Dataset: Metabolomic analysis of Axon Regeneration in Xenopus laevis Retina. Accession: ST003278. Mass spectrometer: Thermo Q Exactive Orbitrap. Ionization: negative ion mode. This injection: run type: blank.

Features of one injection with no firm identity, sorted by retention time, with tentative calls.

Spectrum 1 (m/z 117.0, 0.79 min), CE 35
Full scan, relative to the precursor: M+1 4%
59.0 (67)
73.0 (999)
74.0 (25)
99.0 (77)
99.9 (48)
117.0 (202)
Ion formula probably C4H5O4-. This spectrum alone may not be enough to confirm it.

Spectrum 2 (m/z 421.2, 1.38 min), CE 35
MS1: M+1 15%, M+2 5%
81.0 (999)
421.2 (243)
Ion formula probably C20H37O7S-. A better scan would help confirm this.

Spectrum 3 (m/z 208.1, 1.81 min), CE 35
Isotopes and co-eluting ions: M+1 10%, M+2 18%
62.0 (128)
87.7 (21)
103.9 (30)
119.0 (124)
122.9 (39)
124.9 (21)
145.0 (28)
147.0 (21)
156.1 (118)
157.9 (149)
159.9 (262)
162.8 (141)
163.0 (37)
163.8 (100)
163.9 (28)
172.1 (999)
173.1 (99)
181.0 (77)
Ion formula probably C7H14NO4S-. This spectrum alone may not be enough to confirm it.

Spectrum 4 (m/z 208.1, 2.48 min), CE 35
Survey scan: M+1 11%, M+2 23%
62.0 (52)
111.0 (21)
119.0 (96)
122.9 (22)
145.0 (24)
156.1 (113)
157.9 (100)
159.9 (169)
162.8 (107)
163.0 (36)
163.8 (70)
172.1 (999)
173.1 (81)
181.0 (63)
Ion formula probably C7H14NO4S-. This spectrum alone may not be enough to confirm it.

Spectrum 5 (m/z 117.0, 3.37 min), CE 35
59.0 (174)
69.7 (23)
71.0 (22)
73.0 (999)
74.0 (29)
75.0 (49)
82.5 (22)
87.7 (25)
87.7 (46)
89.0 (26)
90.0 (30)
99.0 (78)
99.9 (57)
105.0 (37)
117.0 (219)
Composition C4H5O4-; not identified further. A better scan would help confirm this.

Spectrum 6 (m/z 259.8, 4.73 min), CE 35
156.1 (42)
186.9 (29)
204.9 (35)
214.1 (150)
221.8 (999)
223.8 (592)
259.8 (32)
Reads as inorganic or metal-containing ion. A better scan would help confirm this. (p = 0.78)

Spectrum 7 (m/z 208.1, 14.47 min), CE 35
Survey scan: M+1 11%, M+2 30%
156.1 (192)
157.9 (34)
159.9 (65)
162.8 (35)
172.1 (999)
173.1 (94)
Ion formula probably C10H11ClN3-. Another ion of the same compound would help confirm this.

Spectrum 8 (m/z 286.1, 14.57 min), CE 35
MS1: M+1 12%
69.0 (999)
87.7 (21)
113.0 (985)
Ion formula probably C12H11F3N3O2-. Another ion of the same compound would help confirm this.
